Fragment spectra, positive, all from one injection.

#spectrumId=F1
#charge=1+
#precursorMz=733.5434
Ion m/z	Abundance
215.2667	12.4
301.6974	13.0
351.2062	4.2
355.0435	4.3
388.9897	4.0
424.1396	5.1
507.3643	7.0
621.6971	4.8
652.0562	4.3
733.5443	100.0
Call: Ion formula C38H78NaO11+; adduct and structure open. Another ion of the same compound would help confirm this. Observed at 793 s.

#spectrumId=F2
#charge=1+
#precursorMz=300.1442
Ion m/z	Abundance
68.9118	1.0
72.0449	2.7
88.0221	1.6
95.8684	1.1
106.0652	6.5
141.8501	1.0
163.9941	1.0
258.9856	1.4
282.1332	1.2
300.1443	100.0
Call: Tentative composition C14H22NO6+. Observed at 800 s.
Peaks: 72.0449: C3H6NO+; 106.0652: C7H8N+; 300.1443: C14H22NO6+ (precursor)

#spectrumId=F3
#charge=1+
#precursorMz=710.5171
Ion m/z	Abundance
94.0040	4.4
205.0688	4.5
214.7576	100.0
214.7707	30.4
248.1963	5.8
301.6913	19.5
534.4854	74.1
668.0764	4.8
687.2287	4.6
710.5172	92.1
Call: Ion formula C38H73NNaO9+; adduct and structure open. Another ion of the same compound would help confirm this. Observed at 806 s.

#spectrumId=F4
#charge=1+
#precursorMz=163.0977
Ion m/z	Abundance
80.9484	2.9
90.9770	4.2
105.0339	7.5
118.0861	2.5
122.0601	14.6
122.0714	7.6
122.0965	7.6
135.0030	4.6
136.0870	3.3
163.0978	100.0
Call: Tentative composition C8H11N4+. This spectrum alone may not be enough to confirm it. Observed at 813 s.

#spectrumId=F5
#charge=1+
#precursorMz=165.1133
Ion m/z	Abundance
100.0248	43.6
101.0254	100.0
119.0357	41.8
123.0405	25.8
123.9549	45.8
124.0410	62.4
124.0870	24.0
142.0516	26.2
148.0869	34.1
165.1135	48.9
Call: Tentative composition C8H13N4+. This spectrum alone may not be enough to confirm it. Some main peaks are unassigned, so the spectrum may be mixed. Observed at 853 s.

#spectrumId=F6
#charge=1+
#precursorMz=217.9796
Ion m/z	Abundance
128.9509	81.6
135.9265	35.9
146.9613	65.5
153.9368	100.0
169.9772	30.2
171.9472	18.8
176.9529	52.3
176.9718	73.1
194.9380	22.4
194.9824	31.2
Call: Reads as inorganic or metal-containing ion. Observed at 861 s.

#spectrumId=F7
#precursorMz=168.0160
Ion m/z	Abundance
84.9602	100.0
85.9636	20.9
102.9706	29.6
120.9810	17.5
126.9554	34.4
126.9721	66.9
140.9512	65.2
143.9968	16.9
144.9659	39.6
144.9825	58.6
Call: Reads as inorganic or metal-containing ion. Observed at 864 s.

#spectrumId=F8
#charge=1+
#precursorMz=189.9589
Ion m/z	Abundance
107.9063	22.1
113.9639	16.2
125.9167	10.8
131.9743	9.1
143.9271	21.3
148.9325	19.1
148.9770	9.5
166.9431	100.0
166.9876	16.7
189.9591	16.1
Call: Reads as inorganic or metal-containing ion. Observed at 875 s.

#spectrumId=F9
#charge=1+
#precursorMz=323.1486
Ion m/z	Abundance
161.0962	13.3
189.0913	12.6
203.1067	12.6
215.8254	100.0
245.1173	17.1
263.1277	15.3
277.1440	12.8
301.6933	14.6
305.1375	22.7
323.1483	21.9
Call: Likely formula C17H22O6 ([M+H]+, ion C17H23O6+). Observed at 887 s.
Peaks: 161.0962: C11H13O+; 189.0913: C12H13O2+; 203.1067: C13H15O2+; 245.1173: C15H17O3+; 263.1277: C15H19O4+; 277.1440: C16H21O4+; 323.1483: C17H23O6+ (precursor)

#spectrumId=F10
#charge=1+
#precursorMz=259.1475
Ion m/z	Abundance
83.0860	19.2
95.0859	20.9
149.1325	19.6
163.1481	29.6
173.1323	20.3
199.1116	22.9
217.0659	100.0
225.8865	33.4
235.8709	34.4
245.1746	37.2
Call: Fragments with one fitting formula: 163.1481 C12H19+, 149.1325 C11H17+, 95.0859 C7H11+, 83.0860 C6H11+. Observed at 889 s.

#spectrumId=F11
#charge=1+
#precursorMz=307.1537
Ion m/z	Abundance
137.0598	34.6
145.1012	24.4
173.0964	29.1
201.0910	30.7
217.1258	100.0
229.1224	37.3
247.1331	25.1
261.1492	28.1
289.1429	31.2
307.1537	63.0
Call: Likely formula C17H22O5 ([M+H]+, ion C17H23O5+). Observed at 890 s.
Peaks: 137.0598: C8H9O2+; 145.1012: C11H13+; 173.0964: C12H13O+; 201.0910: C13H13O2+; 229.1224: C15H17O2+; 247.1331: C15H19O3+; 261.1492: C16H21O3+; 307.1537: C17H23O5+ (precursor)

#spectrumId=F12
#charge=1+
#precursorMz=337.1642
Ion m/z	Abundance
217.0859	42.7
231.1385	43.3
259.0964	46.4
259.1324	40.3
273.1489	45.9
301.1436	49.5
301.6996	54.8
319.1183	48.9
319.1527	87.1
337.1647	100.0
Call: Tentative composition C18H25O6+. Observed at 898 s.
Peaks: 217.0859: C13H13O3+; 231.1385: C15H19O2+; 259.0964: C15H15O4+; 259.1324: C16H19O3+; 273.1489: C17H21O3+; 301.1436: C18H21O4+; 337.1647: C18H25O6+ (precursor)

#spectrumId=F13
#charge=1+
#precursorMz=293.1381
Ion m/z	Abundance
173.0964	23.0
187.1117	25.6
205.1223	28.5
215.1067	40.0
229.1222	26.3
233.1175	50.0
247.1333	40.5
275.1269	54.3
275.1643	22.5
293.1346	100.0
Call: Precursor loses CH2O2 to 247.1333, C2H4O2 to 233.1175, CH2O2 + H2O to 229.1222. Observed at 899 s.

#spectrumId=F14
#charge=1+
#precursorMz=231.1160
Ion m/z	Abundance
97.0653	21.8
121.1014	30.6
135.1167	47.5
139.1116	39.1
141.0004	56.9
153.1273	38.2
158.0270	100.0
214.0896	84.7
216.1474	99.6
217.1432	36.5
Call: Tentative composition C10H19N2O2S+. Observed at 928 s.
Peaks: 97.0653: C6H9O+; 121.1014: C9H13+; 135.1167: C10H15+; 139.1116: C9H15O+; 153.1273: C10H17O+; 158.0270: C6H8NO2S+; 214.0896: C10H16NO2S+

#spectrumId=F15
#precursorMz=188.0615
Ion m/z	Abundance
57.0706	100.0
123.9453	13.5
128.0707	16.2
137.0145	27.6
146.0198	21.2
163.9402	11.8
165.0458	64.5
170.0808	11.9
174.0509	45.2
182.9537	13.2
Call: Fragments with one fitting formula: 128.0707 C6H10NO2+. Observed at 949 s.

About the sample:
Species named by the depositors: Synechococcus and Environmental
Acquired on: Q-Exactive HF
Preparation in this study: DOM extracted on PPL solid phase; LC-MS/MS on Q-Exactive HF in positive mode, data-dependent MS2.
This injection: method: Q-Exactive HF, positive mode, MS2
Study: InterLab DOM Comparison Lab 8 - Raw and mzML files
Keywords: InterLab DOM Samples
Repository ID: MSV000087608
